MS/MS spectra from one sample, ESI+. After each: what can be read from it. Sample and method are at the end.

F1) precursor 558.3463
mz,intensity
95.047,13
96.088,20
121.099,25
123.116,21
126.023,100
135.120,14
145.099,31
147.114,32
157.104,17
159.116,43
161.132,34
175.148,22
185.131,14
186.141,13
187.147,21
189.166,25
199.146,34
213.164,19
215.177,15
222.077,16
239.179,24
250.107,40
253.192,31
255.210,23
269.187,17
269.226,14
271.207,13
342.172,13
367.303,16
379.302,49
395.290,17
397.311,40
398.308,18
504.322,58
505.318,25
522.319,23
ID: C29H52NO7S+; most likely C29H51NO7S as [M+H]+. No structure assigned. Class: Steroids and steroid derivatives. Confidence 0.84. Retention time: 297 s.
Ranked candidates for C29H51NO7S [M+H]+: CC(CCCC(C)C1CCC2C3C(O)CC4CC(O)CC(O)C4(C)C3CCC12C)C(=O)NCCS(=O)(=O)O: 8%; CC(CCCC(C)C1CCC2C3C(O)CC4CC(O)CCC4(C)C3CC(O)C12C)C(=O)NCCS(=O)(=O)O: 4%; none of these: 88%
Peak assignments: 95.047: C6H7O+; 123.116: C9H15+; 126.023: C2H8NO3S+; 157.104: C9H17S+; 159.116: C12H15+; 161.132: C12H17+; 175.148: C13H19+; 185.131: C14H17+; 187.147: C14H19+; 199.146: C15H19+; 213.164: C16H21+; 215.177: C16H23+; 239.179: C18H23+; 250.107: C13H16NO4+; 255.210: C19H27+; 269.226: C20H29+; 342.172: C17H28NO4S+; 395.290: C27H39O2+; 505.318: C26H49O7S+ (C3H3N lost); 522.319: C29H48NO5S+ (2 H2O lost)

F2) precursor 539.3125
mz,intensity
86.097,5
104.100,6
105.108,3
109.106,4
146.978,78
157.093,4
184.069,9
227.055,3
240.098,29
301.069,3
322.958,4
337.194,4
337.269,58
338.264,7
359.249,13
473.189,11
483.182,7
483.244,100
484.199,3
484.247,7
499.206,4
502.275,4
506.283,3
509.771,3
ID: Tentative composition C24H48N2O9P+. Another ion of the same compound would help confirm this. Confidence 0.58. Retention time: 381 s.
Peak assignments: 86.097: C5H12N+; 240.098: C8H19NO5P+; 483.244: C20H40N2O9P+ (C4H8 lost)

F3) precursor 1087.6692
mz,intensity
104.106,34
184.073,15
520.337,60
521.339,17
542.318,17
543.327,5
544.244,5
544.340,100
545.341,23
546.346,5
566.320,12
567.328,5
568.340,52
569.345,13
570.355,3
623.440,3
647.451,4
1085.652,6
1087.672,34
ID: Tentative composition C56H101N2O14P2+. A better scan would help confirm this. Much of the strong signal is not assigned to this ion. Retention time: 388 s.

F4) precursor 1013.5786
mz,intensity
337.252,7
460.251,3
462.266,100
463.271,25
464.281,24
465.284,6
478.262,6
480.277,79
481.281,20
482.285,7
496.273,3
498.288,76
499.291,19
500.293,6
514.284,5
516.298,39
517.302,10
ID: Tentative composition C52H89N2O13S2+. Another ion of the same compound would help confirm this. Confidence 0.83. Retention time: 270 s.

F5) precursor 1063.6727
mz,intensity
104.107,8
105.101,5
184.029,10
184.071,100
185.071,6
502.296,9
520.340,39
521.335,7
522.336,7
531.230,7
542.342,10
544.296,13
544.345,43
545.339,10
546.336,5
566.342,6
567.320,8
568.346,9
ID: Tentative composition C52H100N2NaO14P2+. The selected precursor is its M+2 isotope peak. Retention time: 383 s.

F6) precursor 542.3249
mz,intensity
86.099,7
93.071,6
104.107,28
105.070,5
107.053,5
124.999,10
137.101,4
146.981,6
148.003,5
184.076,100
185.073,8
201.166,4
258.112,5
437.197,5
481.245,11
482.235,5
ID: Probably LPC 20:5, C28H48NO7P, as [M+H]+. Confidence 0.80. Retention time: 372 s.
Peak assignments: 93.071: C7H9+; 104.107: C5H14NO+; 105.070: C8H9+; 124.999: C2H6O4P+; 184.076: C12H10NO+

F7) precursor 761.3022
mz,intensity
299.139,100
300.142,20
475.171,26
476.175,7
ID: Tentatively Bilirubin glucuronide, C=CC1=C(C)C(=Cc2[nH]c(Cc3[nH]c(C=C4NC(=O)C(C)=C4C=C)c(C)c3CCC(=O)O)c(CCC(=O)OC3OC(C(=O)O)C(O)C(O)C3O)c2C)NC1=O or a related isomer (C39H44N4O12, [M+H]+). Confidence 0.53. Retention time: 342 s.
Ranked candidates for C39H44N4O12 [M+H]+: Bilirubin glucuronide, C=CC1=C(C)C(=Cc2[nH]c(Cc3[nH]c(C=C4NC(=O)C(C)=C4C=C)c(C)c3CCC(=O)O)c(CCC(=O)OC3OC(C(=O)O)C(O)C(O)C3O)c2C)NC1=O: 23%; mono(glucosyluronic acid)bilirubin, C=CC1=C(C)C(=Cc2[nH]c(Cc3[nH]c(C=C4NC(=O)C(C)=C4C=C)c(C)c3CCC(=O)OC3OC(C(=O)O)C(O)C(O)C3O)c(CCC(=O)O)c2C)NC1=O: 21%; C=CC1=C(C)C(=Cc2[nH]c(Cc3[nH]c(C=C4NC(=O)C(C)=C4C=C)c(C)c3CCC(=O)O)c(CCC(=O)OC3C(O)C(O)OC(C(=O)O)C3O)c2C)NC1=O: 3%; C=CC1=C(C)C(=Cc2[nH]c(Cc3[nH]c(C=C4NC(=O)C(C)=C4C=C)c(C)c3CCC(=O)O)c(CCC(=O)OC3C(O)OC(C(=O)O)C(O)C3O)c2C)NC1=O: 3%; none of these: 50%
Peak assignments: 299.139: C17H19N2O3+

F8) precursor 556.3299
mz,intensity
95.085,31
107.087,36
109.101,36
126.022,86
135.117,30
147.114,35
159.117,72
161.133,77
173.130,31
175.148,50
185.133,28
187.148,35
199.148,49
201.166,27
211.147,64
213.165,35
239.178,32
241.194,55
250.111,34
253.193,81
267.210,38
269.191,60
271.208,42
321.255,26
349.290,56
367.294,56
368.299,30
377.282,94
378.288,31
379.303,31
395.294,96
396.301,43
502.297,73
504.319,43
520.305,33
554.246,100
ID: C29H50NO7S+; most likely C29H49NO7S as [M+H]+. No structure assigned. Class: Steroids and steroid derivatives. A better scan would help confirm this. Confidence 0.79. Retention time: 291 s.
Peak assignments: 95.085: C7H11+; 107.087: C8H11+; 109.101: C8H13+; 126.022: C2H8NO3S+; 135.117: C10H15+; 159.117: C12H15+; 161.133: C12H17+; 173.130: C13H17+; 175.148: C13H19+; 185.133: C14H17+; 187.148: C14H19+; 199.148: C15H19+; 201.166: C12H25S+; 211.147: C16H19+; 239.178: C18H23+; 241.194: C18H25+; 250.111: C10H20NO4S+; 253.193: C19H25+; 267.210: C20H27+; 368.299: C22H42NOS+; 377.282: C27H37O+; 378.288: C19H40NO6+; 502.297: C29H44NO4S+ (3 H2O lost); 520.305: C29H46NO5S+ (2 H2O lost)

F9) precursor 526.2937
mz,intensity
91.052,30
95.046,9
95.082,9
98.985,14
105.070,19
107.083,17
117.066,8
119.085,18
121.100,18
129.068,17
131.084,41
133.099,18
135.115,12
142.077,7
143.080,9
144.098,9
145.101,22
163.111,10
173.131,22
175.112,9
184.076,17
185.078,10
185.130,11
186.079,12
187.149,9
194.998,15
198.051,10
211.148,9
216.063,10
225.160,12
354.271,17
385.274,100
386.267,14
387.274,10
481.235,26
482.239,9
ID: Tentative composition C27H45NO7P+. Class: Glycerophospholipids. Confidence 0.80. Retention time: 382 s.
Peak assignments: 91.052: C7H7+; 98.985: H4O4P+; 105.070: C8H9+; 119.085: C9H11+; 121.100: C9H13+; 129.068: C10H9+; 131.084: C10H11+; 133.099: C10H13+; 135.115: C10H15+; 145.101: C11H13+; 163.111: C11H15O+; 173.131: C13H17+; 175.112: C12H15O+; 184.076: C12H10NO+; 187.149: C14H19+; 198.051: C5H13NO5P+; 225.160: C10H26O3P+; 385.274: C25H37O3+; 481.235: C25H38O7P+ (C2H7N lost)

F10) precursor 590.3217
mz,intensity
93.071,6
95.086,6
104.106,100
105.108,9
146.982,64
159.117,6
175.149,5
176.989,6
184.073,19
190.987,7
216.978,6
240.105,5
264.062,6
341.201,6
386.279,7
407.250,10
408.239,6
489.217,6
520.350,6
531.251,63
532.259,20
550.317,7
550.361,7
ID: Tentatively the lipid LPC 22:6 (C30H50NO7P, [M+Na]+). Confidence 0.59. Retention time: 387 s.
Peak assignments: 93.071: C7H9+; 95.086: C7H11+; 104.106: C5H14NO+; 146.982: C2H5NaO4P+; 159.117: C12H15+; 175.149: C13H19+; 531.251: C27H41NaO7P+ (C3H9N lost)

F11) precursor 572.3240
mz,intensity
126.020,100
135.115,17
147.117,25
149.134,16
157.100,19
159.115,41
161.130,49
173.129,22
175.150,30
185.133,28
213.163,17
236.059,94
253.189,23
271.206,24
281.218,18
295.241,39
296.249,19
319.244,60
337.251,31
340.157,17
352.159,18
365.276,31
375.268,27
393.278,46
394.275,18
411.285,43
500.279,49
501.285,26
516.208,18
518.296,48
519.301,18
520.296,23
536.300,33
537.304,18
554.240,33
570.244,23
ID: C29H50NO8S+; most likely C29H49NO8S as [M+H]+. No structure assigned. Class: Steroids and steroid derivatives. Confidence 0.82. Retention time: 269 s.
Ranked candidates for C29H49NO8S [M+H]+: CC(C(=O)CCC(C)C1CCC2C3C(O)C(O)C4CC(O)CCC4(C)C3CCC12C)C(=O)NCCS(=O)(=O)O (in silico): 13%; none of these: 87%
Peak assignments: 135.115: C10H15+; 147.117: C11H15+; 149.134: C11H17+; 157.100: C12H13+; 159.115: C12H15+; 185.133: C14H17+; 213.163: C16H21+; 236.059: C8H14NO5S+; 271.206: C19H27O+; 295.241: C22H31+; 340.157: C17H26NO4S+; 352.159: C18H26NO4S+; 411.285: C27H39O3+; 500.279: C29H42NO4S+ (H8O4 lost); 501.285: C26H45O7S+ (C3H5NO lost); 518.296: C29H44NO5S+ (3 H2O lost); 520.296: C25H46NO8S+ (C4H4 lost); 536.300: C29H46NO6S+ (2 H2O lost)

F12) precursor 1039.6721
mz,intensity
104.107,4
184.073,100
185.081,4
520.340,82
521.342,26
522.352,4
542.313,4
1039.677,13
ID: Tentative composition C52H101N2O14P2+. Retention time: 381 s.

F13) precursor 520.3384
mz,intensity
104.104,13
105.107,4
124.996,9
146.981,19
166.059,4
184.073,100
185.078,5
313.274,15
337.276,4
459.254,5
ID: Tentatively the lipid LPC 18:2 (C26H50NO7P, [M+H]+). Confidence 0.54. Retention time: 395 s.
Peak assignments: 184.073: C5H15NO4P+; 313.274: C19H37O3+

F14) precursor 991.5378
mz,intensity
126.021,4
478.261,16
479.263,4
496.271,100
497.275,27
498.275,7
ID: Tentative composition C52H83N2O12S2+. Another ion of the same compound would help confirm this. Confidence 0.78. Retention time: 265 s.
Peak assignments: 126.021: C2H8NO3S+

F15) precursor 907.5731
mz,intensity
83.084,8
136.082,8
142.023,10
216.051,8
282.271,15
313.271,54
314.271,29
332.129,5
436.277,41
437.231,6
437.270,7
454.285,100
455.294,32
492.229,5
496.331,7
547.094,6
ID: Tentative composition C42H89N2O14P2+. A better scan would help confirm this. Confidence 0.81. Retention time: 395 s.
Peak assignments: 83.084: C6H11+; 216.051: C8H10NO6+; 313.271: C19H37O3+; 314.271: C18H36NO3+

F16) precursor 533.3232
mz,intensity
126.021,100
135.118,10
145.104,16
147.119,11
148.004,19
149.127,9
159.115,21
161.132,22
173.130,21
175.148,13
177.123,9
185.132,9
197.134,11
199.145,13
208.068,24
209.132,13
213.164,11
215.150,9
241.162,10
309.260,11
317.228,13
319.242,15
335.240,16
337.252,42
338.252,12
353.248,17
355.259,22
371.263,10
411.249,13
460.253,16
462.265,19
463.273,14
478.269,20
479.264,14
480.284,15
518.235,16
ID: C26H49N2O7S+; most likely C26H45NO7S as [M+NH4]+. No structure assigned. Class: Steroids and steroid derivatives. Confidence 0.90. Retention time: 263 s.
Ranked candidates for C26H45NO7S [M+NH4]+: taurohyocholic acid, CC(CCC(=O)NCCS(=O)(=O)O)C1CCC2C3C(O)C(O)C4CC(O)CCC4(C)C3CCC12C: 27%; CC(CCC(=O)NCCS(=O)(=O)O)C1CCC2C3(O)CCC4CC(O)CCC4(C)C3CC(O)C12C: 5%; CC(CCC(=O)NCCS(=O)(=O)O)C1CCC2(O)C3C(O)CC4CC(O)CCC4(C)C3CCC12C: 4%; none of these: 64%
Peak assignments: 126.021: C2H8NO3S+; 135.118: C10H15+; 145.104: C8H17S+; 149.127: C6H17N2O2+; 159.115: C12H15+; 161.132: C12H17+; 175.148: C13H19+; 177.123: C7H17N2O3+; 185.132: C14H17+; 199.145: C10H19N2O2+; 213.164: C16H21+; 241.162: C14H25OS+; 317.228: C16H33N2O2S+; 371.263: C21H39O3S+; 462.265: C26H40NO4S+ (H9NO3 lost); 463.273: C23H43O7S+ (C3H6N2 lost)

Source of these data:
Organism: Mus musculus
Acquired on: maXis
Material: gall bladder
Treatment: gavage of Tyrosocholic acid
Method: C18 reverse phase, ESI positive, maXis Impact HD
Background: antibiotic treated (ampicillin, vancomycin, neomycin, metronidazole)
Health: healthy
Extract: methanol-water (7:3)
Data set: Antibiotic Mice All Tissue
Repository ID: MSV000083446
